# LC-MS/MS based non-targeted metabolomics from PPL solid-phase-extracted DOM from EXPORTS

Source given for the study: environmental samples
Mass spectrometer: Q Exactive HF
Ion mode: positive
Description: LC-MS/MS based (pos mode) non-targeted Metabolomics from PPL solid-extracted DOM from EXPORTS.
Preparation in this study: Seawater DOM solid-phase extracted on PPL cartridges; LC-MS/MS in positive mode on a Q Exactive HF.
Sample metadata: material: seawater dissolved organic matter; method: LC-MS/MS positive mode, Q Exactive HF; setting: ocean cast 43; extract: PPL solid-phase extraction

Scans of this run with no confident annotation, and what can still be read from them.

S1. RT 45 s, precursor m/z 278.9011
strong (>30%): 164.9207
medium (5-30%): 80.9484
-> Reads as inorganic or metal-containing ion.

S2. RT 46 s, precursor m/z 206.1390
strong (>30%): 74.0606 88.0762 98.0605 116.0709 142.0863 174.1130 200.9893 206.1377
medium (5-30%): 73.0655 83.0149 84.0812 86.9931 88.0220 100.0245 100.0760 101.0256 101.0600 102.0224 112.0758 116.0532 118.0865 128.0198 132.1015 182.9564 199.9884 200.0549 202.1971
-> Ion C9H20NO4+, likely [M+H]+ of C9H19NO4; structure open.
Candidates for C9H19NO4 [M+H]+, with the chance of each: 4-(dimethylamino)-2-methoxy-6-methyloxane-3,5-diol, COC1OC(C)C(O)C(N(C)C)C1O 17% | not listed 83%
Fragment ions: 73.0655 C4H9O+ | 74.0606 C3H8NO+ | 84.0812 C5H10N+ | 88.0762 C4H10NO+ | 98.0605 C5H8NO+ | 100.0760 C5H10NO+ | 101.0600 C5H9O2+ | 112.0758 C6H10NO+ | 116.0709 C5H10NO2+ | 118.0865 C5H12NO2+ | 132.1015 C6H14NO2+ | 142.0863 C7H12NO2+ | 174.1130 C8H16NO3+ | 206.1377 precursor

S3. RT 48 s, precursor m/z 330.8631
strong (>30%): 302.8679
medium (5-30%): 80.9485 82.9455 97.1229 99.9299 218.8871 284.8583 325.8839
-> Reads as inorganic or metal-containing ion.

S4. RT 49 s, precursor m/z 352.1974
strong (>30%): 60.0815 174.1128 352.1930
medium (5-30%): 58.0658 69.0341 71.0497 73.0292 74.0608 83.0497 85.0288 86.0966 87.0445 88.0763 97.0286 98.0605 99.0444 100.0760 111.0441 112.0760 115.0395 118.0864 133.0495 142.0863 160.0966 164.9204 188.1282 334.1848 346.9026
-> Formula candidates: C15H30NO8+ 0.73. Assuming C15H30NO8+: main product ions: 188.1282 C9H18NO3+, 174.1128 C8H16NO3+, 160.0966 C7H14NO3+, 142.0863 C7H12NO2+, 133.0495 C5H9O4+, 118.0864 C5H12NO2+, 115.0395 C5H7O3+, 112.0760 C6H10NO+, 111.0441 C6H7O2+, 100.0760 C5H10NO+, 99.0444 C5H7O2+, 98.0605 C5H8NO+, 97.0286 C5H5O2+, 88.0763 C4H10NO+, 87.0445 C4H7O2+, 86.0966 C5H12N+, 85.0288 C4H5O2+, 83.0497 C5H7O+, 74.0608 C3H8NO+, 73.0292 C3H5O2+, 71.0497 C4H7O+, 69.0341 C4H5O+, 60.0815 C3H10N+, 58.0658 C3H8N+.

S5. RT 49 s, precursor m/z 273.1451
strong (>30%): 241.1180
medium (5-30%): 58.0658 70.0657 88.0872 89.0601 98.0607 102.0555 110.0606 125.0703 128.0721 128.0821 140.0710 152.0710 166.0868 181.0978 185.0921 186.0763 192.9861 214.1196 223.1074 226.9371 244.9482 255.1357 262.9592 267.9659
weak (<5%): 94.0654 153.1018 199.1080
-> Precursor loses H2O to 255.1357. Low-mass fragments fit 166.0868 C9H12NO2+, 152.0710 C8H10NO2+, 140.0710 C7H10NO2+, 128.0821 C5H10N3O+, 110.0606 C6H8NO+, 102.0555 C4H8NO2+, 98.0607 C5H8NO+, 89.0601 C4H9O2+, 88.0872 C3H10N3+, 70.0657 C4H8N+.

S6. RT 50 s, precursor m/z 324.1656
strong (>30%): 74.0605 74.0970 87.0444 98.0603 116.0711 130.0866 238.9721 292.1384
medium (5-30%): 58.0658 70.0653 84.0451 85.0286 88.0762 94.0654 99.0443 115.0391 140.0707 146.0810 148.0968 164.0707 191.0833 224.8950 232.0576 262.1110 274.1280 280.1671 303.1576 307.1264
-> Ion C13H26NO8+, likely [M+H]+ of C13H25NO8; structure open. Likely class: Organooxygen compounds. This scan alone may not settle the call.
Fragment ions: 58.0658 C3H8N+ | 70.0653 C4H8N+ | 74.0605 C3H8NO+ | 74.0970 C4H12N+ | 84.0451 C4H6NO+ | 85.0286 C4H5O2+ | 87.0444 C4H7O2+ | 88.0762 C4H10NO+ | 94.0654 C6H8N+ | 98.0603 C5H8NO+ | 99.0443 C5H7O2+ | 115.0391 C5H7O3+ | 116.0711 C5H10NO2+ | 130.0866 C6H12NO2+ | 140.0707 C7H10NO2+ | 146.0810 C6H12NO3+ | 148.0968 C6H14NO3+ | 164.0707 C9H10NO2+

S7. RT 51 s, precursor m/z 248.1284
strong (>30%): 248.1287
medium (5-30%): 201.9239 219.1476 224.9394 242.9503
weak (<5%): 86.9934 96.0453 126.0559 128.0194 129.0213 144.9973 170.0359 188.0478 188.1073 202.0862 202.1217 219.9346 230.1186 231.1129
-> Tentative composition C14H18NO3+. This scan alone may not settle the call.

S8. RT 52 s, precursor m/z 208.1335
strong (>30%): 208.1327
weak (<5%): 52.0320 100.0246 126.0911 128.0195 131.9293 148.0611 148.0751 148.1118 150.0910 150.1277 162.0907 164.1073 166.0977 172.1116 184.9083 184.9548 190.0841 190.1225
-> Ion formula C12H18NO2+; adduct and structure open.

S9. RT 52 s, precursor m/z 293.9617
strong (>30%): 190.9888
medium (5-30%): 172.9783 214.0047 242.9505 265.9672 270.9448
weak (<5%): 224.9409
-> Reads as inorganic or metal-containing ion.

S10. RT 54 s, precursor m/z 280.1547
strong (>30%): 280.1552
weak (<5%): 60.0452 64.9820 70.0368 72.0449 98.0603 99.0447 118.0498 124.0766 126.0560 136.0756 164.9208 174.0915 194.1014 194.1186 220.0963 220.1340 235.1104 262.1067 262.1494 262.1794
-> Ion formula C15H22NO4+; adduct and structure open. This scan alone may not settle the call.
Fragment ions: 60.0452 C2H6NO+ | 72.0449 C3H6NO+ | 98.0603 C5H8NO+ | 99.0447 C5H7O2+ | 118.0498 C4H8NO3+ | 124.0766 C7H10NO+ | 126.0560 C6H8NO2+ | 136.0756 C8H10NO+ | 174.0915 C11H12NO+ | 194.1186 C11H16NO2+ | 220.1340 C13H18NO2+ | 280.1552 precursor

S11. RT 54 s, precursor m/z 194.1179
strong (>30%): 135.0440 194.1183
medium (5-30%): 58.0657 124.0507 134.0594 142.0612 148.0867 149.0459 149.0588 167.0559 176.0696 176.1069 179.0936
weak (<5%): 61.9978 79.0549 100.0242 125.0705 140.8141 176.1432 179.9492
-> Tentative composition C11H16NO2+.

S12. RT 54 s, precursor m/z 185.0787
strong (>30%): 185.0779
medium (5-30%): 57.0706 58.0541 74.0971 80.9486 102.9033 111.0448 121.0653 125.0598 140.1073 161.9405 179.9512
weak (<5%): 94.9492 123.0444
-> Low-mass fragments fit 111.0448 C6H7O2+.

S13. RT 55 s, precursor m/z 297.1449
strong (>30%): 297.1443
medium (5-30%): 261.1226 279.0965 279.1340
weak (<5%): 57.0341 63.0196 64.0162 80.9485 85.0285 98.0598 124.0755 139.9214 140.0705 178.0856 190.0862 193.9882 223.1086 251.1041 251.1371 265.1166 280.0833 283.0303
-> Tentative composition C14H21N2O5+. This scan alone may not settle the call.

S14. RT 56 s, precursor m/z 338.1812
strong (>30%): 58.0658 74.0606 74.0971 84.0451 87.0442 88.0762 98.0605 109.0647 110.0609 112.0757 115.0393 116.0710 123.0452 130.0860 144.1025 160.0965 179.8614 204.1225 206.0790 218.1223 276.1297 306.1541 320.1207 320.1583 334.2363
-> Tentative composition C14H28NO8+.
Fragment ions: 58.0658 C3H8N+ | 74.0606 C3H8NO+ | 74.0971 C4H12N+ | 84.0451 C4H6NO+ | 87.0442 C4H7O2+ | 88.0762 C4H10NO+ | 98.0605 C5H8NO+ | 109.0647 C7H9O+ | 110.0609 C6H8NO+ | 112.0757 C6H10NO+ | 115.0393 C5H7O3+ | 116.0710 C5H10NO2+ | 123.0452 C7H7O2+ | 130.0860 C6H12NO2+ | 144.1025 C7H14NO2+ | 160.0965 C7H14NO3+

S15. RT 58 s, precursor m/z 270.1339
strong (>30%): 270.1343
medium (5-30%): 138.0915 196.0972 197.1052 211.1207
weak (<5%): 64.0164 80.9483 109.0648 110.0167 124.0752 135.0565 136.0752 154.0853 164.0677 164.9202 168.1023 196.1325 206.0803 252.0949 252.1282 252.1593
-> Tentative composition C13H20NO5+. Another ion of the same compound would help confirm this.
Fragment ions: 109.0648 C7H9O+ | 124.0752 C7H10NO+ | 136.0752 C8H10NO+ | 138.0915 C8H12NO+ | 168.1023 C9H14NO2+ | 196.0972 C10H14NO3+ | 197.1052 C10H15NO3+• | 211.1207 C11H17NO3+• | 270.1343 precursor
